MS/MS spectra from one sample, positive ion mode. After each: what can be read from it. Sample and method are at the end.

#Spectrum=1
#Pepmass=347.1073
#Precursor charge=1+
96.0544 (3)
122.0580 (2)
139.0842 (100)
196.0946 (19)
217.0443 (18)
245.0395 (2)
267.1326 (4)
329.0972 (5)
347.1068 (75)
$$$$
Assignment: Candidate ion formulas, none certain: C11H20N2NaO9+ (73% of fragment height). If right, neutral C11H20N2O9, [M+Na]+. Assuming C11H20N2NaO9+: peaks explained: 329.0972 C11H18N2NaO8+, 196.0946 C8H15NNaO3+, 139.0842 C5H12N2NaO+. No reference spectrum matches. RT 270 s.

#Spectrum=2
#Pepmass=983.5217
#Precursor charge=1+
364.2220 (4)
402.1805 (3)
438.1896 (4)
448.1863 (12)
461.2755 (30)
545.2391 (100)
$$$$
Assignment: Ion formula probably C47H71N10O13+. This ion alone may not settle the call. RT 270 s.

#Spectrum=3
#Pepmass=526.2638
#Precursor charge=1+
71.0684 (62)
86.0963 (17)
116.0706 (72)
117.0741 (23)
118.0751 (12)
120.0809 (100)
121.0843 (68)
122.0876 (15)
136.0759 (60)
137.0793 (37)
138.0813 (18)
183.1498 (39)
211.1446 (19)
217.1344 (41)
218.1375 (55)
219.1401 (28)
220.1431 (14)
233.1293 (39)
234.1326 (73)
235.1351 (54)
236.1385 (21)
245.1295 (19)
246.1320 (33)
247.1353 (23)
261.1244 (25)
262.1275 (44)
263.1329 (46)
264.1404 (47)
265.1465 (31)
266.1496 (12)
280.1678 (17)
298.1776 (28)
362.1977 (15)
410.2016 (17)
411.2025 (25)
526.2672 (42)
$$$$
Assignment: Ion formula probably C25H37N5NaO6+. This ion alone may not settle the call. RT 270 s.
Annotated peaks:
- m/z 526.2672 C25H37N5NaO6+ (precursor)
- m/z 411.2025 C22H27N4O4+
- m/z 362.1977 C20H28NO5+
- m/z 280.1678 C17H23NNaO+
- m/z 265.1465 C18H19NO+•
- m/z 263.1329 C7H20N4NaO5+
- m/z 247.1353 C18H17N+•
- m/z 235.1351 C17H17N+•
- m/z 218.1375 C9H17N5Na+
- m/z 217.1344 C13H17N2O+
- m/z 211.1446 C11H19N2O2+
- m/z 183.1498 C10H19N2O+
- m/z 137.0793 C4H10N4Na+
- m/z 136.0759 C8H10NO+
- m/z 120.0809 C8H10N+
- m/z 116.0706 C5H10NO2+
- m/z 86.0963 C5H12N+

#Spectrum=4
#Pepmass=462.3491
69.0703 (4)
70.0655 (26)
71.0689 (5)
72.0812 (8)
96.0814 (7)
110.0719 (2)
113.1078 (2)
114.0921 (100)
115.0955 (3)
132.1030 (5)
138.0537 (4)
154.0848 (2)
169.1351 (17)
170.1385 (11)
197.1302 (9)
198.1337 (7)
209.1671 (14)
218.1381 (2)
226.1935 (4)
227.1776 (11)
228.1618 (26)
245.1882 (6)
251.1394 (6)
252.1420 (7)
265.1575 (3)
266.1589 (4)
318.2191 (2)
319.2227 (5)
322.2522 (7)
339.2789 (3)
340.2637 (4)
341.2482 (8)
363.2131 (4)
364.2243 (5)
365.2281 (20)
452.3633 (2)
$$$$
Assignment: By mass alone: 114.0921 C6H12NO+, 96.0814 C6H10N+, 72.0812 C4H10N+, 70.0655 C4H8N+. No formula scored well. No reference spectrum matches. RT 271 s.

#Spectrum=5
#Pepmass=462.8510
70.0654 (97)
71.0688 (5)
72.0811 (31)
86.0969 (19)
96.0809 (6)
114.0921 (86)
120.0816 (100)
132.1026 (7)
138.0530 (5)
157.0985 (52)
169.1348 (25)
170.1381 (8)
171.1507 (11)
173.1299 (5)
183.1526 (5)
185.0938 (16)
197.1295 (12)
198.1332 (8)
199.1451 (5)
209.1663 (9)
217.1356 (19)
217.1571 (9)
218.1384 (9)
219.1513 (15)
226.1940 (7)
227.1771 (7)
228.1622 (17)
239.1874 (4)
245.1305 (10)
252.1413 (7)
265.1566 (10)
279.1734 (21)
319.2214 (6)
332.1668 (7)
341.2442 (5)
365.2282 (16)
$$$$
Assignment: By mass alone: 132.1026 C6H14NO2+, 120.0816 C8H10N+, 114.0921 C6H12NO+, 96.0809 C6H10N+, 86.0969 C5H12N+, 72.0811 C4H10N+, 70.0654 C4H8N+. No formula scored well. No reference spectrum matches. RT 272 s.

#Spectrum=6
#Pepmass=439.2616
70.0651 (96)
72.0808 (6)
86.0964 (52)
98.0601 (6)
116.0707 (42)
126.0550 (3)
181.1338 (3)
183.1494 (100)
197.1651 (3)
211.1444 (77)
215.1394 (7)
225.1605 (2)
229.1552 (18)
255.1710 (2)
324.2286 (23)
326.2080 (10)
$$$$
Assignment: By mass alone: 116.0707 C5H10NO2+, 98.0601 C5H8NO+, 86.0964 C5H12N+, 72.0808 C4H10N+, 70.0651 C4H8N+. Candidate ion formulas, none certain: C26H35N2O4+ (96% of fragment height). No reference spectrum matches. RT 272 s.

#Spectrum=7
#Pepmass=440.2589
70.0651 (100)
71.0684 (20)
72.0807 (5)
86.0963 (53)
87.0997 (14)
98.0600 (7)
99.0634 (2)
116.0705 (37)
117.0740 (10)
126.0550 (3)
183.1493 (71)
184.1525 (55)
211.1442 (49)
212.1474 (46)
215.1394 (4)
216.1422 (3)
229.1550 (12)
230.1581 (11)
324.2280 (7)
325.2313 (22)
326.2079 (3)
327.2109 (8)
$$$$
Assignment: Likely formula C21H34N4O6 ([M+H]+, ion C21H35N4O6+). The selected precursor is its M+1 isotope peak. RT 272 s.

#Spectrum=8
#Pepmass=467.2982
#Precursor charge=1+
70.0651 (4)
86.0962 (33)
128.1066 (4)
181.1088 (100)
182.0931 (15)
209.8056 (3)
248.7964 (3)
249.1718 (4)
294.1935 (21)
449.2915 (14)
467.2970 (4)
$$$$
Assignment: Ion formula probably C22H39N6O5+. RT 273 s.
Annotated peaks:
- m/z 467.2970 C22H39N6O5+ (precursor)
- m/z 294.1935 C14H24N5O2+
- m/z 249.1718 C13H21N4O+
- m/z 182.0931 C8H12N3O2+
- m/z 181.1088 C8H13N4O+
- m/z 86.0962 C5H12N+

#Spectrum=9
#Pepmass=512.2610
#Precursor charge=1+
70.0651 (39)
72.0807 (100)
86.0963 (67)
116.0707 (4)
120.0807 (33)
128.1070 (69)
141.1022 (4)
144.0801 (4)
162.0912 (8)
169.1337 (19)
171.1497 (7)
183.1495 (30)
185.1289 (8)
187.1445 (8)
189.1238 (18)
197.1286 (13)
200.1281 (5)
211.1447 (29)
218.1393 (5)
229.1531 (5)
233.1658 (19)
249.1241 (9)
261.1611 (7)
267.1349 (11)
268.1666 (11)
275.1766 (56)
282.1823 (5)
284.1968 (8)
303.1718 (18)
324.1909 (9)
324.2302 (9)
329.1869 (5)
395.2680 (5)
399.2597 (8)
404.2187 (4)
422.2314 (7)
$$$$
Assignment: By mass alone: 171.1497 C9H19N2O+, 169.1337 C9H17N2O+, 128.1070 C7H14NO+, 120.0807 C8H10N+, 86.0963 C5H12N+, 72.0807 C4H10N+, 70.0651 C4H8N+. Candidate ion formulas, none certain: C24H38N3O9+ (100% of fragment height). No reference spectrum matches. RT 274 s.

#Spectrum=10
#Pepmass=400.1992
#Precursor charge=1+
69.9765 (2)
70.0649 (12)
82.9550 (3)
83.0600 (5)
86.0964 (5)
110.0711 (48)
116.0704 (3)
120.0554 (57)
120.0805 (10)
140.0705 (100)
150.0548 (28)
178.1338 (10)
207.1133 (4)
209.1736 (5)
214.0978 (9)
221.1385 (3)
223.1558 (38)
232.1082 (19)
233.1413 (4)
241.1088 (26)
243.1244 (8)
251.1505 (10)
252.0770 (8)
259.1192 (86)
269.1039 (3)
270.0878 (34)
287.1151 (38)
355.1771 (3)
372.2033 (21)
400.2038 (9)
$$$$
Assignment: Ion formula probably C20H26N5O4+. RT 274 s.
Possible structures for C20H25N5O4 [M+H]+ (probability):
- NC(Cc1cnc[nH]1)C(=O)N1CCCC1C(=O)NC(Cc1ccccc1)C(=O)O 0.15
- something else 0.85
Annotated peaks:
- m/z 372.2033 C19H26N5O3+
- m/z 270.0878 C14H12N3O3+
- m/z 259.1192 C13H15N4O2+
- m/z 252.0770 C14H10N3O2+
- m/z 251.1505 C12H19N4O2+
- m/z 243.1244 C13H15N4O+
- m/z 241.1088 C13H13N4O+
- m/z 232.1082 C12H14N3O2+
- m/z 223.1558 C11H19N4O+
- m/z 214.0978 C12H12N3O+
- m/z 207.1133 C11H15N2O2+
- m/z 178.1338 C10H16N3+
- m/z 150.0548 C8H8NO2+
- m/z 140.0705 C7H10NO2+
- m/z 120.0805 C8H10N+
- m/z 120.0554 C6H6N3+
- m/z 110.0711 C5H8N3+
- m/z 86.0964 C5H12N+
- m/z 83.0600 C4H7N2+
- m/z 70.0649 C4H8N+

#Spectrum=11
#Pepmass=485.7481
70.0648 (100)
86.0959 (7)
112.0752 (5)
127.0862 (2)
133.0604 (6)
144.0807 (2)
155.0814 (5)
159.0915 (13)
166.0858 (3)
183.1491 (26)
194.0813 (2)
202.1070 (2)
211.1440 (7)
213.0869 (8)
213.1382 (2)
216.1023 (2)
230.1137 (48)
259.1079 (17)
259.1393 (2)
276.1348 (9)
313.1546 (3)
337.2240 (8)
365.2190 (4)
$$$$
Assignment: By mass alone: 159.0915 C10H11N2+, 86.0959 C5H12N+, 70.0648 C4H8N+. No formula scored well. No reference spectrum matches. RT 274 s.

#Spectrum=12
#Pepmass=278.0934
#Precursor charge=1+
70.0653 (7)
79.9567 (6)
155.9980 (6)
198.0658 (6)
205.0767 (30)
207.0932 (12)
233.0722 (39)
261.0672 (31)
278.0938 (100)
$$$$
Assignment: Ion formula probably C16H12N3O2+. RT 279 s.

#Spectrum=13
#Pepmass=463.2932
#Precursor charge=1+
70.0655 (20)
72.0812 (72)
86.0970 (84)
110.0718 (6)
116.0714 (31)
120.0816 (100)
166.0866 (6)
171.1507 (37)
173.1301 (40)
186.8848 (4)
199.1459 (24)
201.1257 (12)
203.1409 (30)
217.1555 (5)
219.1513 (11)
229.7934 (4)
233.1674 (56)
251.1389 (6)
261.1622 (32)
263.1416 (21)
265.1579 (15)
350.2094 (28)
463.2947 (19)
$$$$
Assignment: Likely formula C24H38N4O5 ([M+H]+, ion C24H39N4O5+). Likely class: Polypeptides. This scan alone may not settle the call. RT 280 s.
Possible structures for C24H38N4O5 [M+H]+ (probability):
- CC(C)C(N)C(=O)NC(C(=O)NC(C(=O)NC(Cc1ccccc1)C(=O)O)C(C)C)C(C)C (in silico) 0.11
- something else 0.89
Annotated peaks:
- m/z 463.2947 C24H39N4O5+ (precursor)
- m/z 251.1389 C13H19N2O3+
- m/z 217.1555 C10H21N2O3+
- m/z 203.1409 C12H17N3+•
- m/z 201.1257 C12H15N3+•
- m/z 166.0866 C9H12NO2+
- m/z 120.0816 C8H10N+
- m/z 116.0714 C5H10NO2+
- m/z 110.0718 C5H8N3+
- m/z 86.0970 C5H12N+
- m/z 72.0812 C4H10N+
- m/z 70.0655 C4H8N+

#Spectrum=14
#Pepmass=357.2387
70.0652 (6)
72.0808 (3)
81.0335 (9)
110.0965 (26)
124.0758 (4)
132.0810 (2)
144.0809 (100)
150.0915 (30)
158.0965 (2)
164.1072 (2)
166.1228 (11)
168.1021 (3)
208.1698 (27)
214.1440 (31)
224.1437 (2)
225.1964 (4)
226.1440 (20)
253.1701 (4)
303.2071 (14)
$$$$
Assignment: Ion formula probably C18H33N2O5+. RT 283 s.
Annotated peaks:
- m/z 303.2071 C18H27N2O2+
- m/z 253.1701 C17H21N2+
- m/z 226.1440 C12H20NO3+
- m/z 214.1440 C11H20NO3+
- m/z 208.1698 C13H22NO+
- m/z 166.1228 C10H16NO+
- m/z 150.0915 C9H12NO+
- m/z 144.0809 C10H10N+
- m/z 110.0965 C7H12N+
- m/z 81.0335 C5H5O+
- m/z 70.0652 C4H8N+

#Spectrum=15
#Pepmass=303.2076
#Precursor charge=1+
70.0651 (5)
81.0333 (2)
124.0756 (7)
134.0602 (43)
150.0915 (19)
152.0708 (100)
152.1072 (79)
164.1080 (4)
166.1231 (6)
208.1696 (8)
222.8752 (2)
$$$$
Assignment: Ion formula probably C18H27N2O2+. May be an in-source fragment. RT 284 s.
Annotated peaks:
- m/z 208.1696 C13H22NO+
- m/z 166.1231 C10H16NO+
- m/z 164.1080 C10H14NO+
- m/z 152.1072 C9H14NO+
- m/z 152.0708 C8H10NO2+
- m/z 150.0915 C9H12NO+
- m/z 134.0602 C8H8NO+
- m/z 124.0756 C7H10NO+
- m/z 70.0651 C4H8N+

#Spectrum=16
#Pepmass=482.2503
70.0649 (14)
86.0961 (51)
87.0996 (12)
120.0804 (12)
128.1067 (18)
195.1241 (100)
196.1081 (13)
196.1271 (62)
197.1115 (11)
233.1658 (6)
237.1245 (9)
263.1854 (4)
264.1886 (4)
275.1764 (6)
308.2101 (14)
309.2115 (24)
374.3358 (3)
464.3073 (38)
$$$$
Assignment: By mass alone: 120.0804 C8H10N+, 86.0961 C5H12N+, 70.0649 C4H8N+. No formula scored well. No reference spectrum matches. RT 285 s.

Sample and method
Organism or sample type: Burkholderia
Mass spectrometer: Orbitrap ID-X
Extract: butanol
Medium: M20
Method: Orbitrap ID-X LC-MS/MS
Data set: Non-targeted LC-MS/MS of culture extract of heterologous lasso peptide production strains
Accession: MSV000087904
